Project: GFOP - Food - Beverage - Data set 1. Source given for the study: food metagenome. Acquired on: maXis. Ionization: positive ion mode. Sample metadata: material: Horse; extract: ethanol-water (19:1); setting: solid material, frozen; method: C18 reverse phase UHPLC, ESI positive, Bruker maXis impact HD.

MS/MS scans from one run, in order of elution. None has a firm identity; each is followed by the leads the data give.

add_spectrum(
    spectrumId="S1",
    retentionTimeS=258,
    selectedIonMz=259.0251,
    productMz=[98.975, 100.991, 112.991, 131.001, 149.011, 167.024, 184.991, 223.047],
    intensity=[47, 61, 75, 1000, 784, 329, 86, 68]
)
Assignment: Likely metal adduct ion. Estimated probability 0.82.

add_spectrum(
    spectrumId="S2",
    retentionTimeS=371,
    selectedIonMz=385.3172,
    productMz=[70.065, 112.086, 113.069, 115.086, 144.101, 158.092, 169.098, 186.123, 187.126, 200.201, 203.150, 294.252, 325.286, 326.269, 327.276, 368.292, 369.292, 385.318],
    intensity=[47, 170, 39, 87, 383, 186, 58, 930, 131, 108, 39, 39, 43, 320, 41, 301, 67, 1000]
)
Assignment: Likely Ethyl lauroyl arginate, CCCCCCCCCCCC(=O)NC(CCCN=C(N)N)C(=O)OCC or a close isomer (C20H40N4O3, [M+H]+). Class: Carboxylic acids and derivatives. Estimated probability 0.79.
Possible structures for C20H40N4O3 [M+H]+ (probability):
- Ethyl lauroyl arginate, CCCCCCCCCCCC(=O)NC(CCCN=C(N)N)C(=O)OCC: 0.79
- other: 0.21
Fragment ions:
- 385.318: precursor
- 368.292: C20H38N3O3+ (loss of NH3)
- 326.269: C19H36NO3+ (loss of CH5N3)
- 294.252: C17H32N3O+ (loss of C3H9NO2)
- 203.150: C8H19N4O2+
- 200.201: C12H26NO+
- 186.123: C8H16N3O2+
- 158.092: C6H12N3O2+
- 144.101: C7H14NO2+
- 115.086: C5H11N2O+
- 113.069: C5H9N2O+
- 112.086: C5H10N3+
- 70.065: C4H8N+

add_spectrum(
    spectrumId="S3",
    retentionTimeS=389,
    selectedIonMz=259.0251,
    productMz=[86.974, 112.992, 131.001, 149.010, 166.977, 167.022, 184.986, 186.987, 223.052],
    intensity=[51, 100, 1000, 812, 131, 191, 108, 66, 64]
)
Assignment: Likely metal adduct ion. Estimated probability 0.82.

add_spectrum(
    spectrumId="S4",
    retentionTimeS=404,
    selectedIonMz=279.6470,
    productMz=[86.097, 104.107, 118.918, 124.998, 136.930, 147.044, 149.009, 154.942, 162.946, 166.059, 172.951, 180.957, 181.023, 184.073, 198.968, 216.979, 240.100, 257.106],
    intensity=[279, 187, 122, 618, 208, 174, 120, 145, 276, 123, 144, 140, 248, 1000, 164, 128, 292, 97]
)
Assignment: No formula scored well. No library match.

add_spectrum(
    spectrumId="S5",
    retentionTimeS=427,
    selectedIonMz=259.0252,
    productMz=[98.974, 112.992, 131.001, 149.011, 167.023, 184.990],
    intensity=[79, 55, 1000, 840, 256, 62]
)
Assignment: Likely metal adduct ion. Estimated probability 0.82.

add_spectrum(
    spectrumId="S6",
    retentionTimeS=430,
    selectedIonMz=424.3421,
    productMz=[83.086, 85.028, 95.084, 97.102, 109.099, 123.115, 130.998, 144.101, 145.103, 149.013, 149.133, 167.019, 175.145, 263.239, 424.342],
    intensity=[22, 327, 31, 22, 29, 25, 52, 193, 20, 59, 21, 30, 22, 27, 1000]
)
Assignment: Ion formula C25H46NO4+; adduct and structure open. This scan alone may not settle the call. Estimated probability 0.98.
Fragment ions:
- 424.342: precursor
- 149.133: C11H17+
- 144.101: C7H14NO2+
- 85.028: C4H5O2+
- 83.086: C6H11+

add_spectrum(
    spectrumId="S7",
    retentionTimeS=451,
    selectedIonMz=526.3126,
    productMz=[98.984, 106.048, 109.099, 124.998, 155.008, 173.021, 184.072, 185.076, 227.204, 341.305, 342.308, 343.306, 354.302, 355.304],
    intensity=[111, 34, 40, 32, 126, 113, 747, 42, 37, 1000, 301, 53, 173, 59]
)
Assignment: Tentatively the lipid LPS 18:0 (C24H48NO9P, [M+H]+). Estimated probability 0.57.
Fragment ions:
- 341.305: C21H41O3+
- 184.072: C5H15NO4P+
- 173.021: C3H10O6P+
- 98.984: H4O4P+

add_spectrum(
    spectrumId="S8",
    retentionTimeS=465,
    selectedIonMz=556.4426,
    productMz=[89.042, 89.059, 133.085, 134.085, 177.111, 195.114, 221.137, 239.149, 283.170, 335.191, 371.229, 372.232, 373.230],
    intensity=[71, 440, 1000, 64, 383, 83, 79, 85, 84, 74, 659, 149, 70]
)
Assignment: Likely Octaethylene glycol monododecyl ether, CCCCCCCCCCCCOCCOCCOCCOCCOCCOCCOCCOCCO or a close isomer (C28H58O9, [M+NH4]+). Class: Organooxygen compounds. Estimated probability 0.73.
Possible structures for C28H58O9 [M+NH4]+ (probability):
- Octaethylene glycol monododecyl ether, CCCCCCCCCCCCOCCOCCOCCOCCOCCOCCOCCOCCO: 0.73
- other: 0.27
Fragment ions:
- 239.149: C10H23O6+
- 221.137: C10H21O5+
- 177.111: C8H17O4+
- 133.085: C6H13O3+
- 89.059: C4H9O2+

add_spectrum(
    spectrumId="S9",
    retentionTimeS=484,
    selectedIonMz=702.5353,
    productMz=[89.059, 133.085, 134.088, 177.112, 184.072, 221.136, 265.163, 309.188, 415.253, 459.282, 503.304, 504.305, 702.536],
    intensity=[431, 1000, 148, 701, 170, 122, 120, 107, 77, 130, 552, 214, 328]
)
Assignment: Best ion formula, uncertain: C35H76NO12+. Estimated probability 0.63.
Possible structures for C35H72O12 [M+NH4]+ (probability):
- CCCCCCCCCCCCCOCCOCCOCCOCCOCCOCCOCCOCCOCCOCCOCCO: 0.26
- CCCCCCCCCCCC(C)OCCOCCOCCOCCOCCOCCOCCOCCOCCOCCOCCO (in silico): 0.04
- other: 0.70
Fragment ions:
- 702.536: precursor
- 503.304: C22H47O12+
- 415.253: C18H39O10+
- 309.188: C14H29O7+
- 265.163: C12H25O6+
- 221.136: C10H21O5+
- 184.072: C9H12O4+•
- 177.112: C8H17O4+
- 133.085: C6H13O3+
- 89.059: C4H9O2+

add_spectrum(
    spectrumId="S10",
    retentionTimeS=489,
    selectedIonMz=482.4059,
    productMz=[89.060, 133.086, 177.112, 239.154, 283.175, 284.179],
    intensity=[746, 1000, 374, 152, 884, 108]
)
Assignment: Ion C25H56NO7+, likely [M+NH4]+ of C25H52O7; structure open. Estimated probability 0.88.
Possible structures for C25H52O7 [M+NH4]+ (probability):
- CCCCCCCCCCCCCOCCOCCOCCOCCOCCOCCO: 0.27
- CCCCCCCCCCCC(C)OCCOCCOCCOCCOCCOCCO (in silico): 0.08
- other: 0.65
Fragment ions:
- 283.175: C12H27O7+

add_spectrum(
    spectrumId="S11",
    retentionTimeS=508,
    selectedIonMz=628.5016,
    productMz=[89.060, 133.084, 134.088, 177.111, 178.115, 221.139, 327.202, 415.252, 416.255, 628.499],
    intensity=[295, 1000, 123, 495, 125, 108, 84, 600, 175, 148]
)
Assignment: Ion C32H70NO10+, likely [M+NH4]+ of C32H66O10; structure open. Class: Organooxygen compounds. Estimated probability 0.77.
Possible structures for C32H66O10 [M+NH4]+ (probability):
- CCCCCCCCCCCCCCOCCOCCOCCOCCOCCOCCOCCOCCOCCO: 0.29
- CCCCCCCCCCCCC(C)OCCOCCOCCOCCOCCOCCOCCOCCOCCO (in silico): 0.04
- other: 0.67
Fragment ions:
- 628.499: precursor
- 415.252: C18H39O10+
- 221.139: C10H21O5+
- 177.111: C8H17O4+
- 133.084: C6H13O3+
- 89.060: C4H9O2+

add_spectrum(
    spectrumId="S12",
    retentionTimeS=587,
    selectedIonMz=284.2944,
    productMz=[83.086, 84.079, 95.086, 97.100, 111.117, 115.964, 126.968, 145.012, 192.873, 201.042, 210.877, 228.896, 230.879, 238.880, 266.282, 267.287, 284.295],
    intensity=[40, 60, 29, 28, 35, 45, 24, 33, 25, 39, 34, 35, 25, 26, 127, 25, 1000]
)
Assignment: Ion C18H38NO+, likely [M+H]+ of C18H37NO; structure open.

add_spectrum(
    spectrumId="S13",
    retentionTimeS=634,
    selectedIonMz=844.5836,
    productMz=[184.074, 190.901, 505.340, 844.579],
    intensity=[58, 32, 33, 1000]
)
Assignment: Best ion formula, uncertain: C49H83NO8P+.
Fragment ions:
- 844.579: precursor
- 505.340: C30H50O4P+

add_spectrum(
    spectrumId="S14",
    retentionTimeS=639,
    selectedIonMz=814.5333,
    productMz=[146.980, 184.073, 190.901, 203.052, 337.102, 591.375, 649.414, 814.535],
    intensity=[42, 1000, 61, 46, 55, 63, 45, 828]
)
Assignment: Best ion formula, uncertain: C45H78NNaO8P+. This ion alone may not settle the call. Estimated probability 0.82.
Fragment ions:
- 814.535: precursor
- 649.414: C35H63NaO7P+

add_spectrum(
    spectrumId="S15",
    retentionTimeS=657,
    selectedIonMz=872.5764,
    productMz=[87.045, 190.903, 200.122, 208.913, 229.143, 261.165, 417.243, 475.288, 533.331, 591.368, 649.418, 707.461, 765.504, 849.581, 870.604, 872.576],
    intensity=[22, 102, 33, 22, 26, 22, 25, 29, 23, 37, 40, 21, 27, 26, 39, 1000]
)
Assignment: Best ion formula, uncertain: C50H83NO9P+. This scan alone may not settle the call.

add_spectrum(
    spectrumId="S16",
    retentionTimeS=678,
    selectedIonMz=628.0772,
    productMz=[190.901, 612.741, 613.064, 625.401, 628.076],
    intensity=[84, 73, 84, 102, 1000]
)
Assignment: Likely inorganic or metal-containing ion. This scan alone may not settle the call. Estimated probability 0.78.

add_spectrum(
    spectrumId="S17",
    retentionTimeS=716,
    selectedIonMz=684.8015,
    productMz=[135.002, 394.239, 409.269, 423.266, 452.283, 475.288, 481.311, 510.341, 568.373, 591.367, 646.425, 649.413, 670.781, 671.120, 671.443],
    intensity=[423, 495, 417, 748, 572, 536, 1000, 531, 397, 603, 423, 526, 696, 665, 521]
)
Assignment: Likely inorganic or metal-containing ion. This scan alone may not settle the call. Estimated probability 0.58.

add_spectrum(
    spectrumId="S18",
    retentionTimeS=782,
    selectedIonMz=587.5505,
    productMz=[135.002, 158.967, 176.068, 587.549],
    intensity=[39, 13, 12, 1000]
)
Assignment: Ion formula C36H72N2NaO2+; adduct and structure open. This ion alone may not settle the call.

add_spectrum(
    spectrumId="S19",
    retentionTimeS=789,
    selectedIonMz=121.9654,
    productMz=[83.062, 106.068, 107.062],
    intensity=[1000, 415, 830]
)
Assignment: Likely inorganic or metal-containing ion. This scan alone may not settle the call. Estimated probability 0.71.

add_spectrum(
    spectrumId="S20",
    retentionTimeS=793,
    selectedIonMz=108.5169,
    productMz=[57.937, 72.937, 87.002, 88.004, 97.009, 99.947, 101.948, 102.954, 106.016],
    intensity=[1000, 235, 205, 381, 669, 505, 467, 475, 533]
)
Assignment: Likely inorganic or metal-containing ion. This scan alone may not settle the call. Estimated probability 0.75.
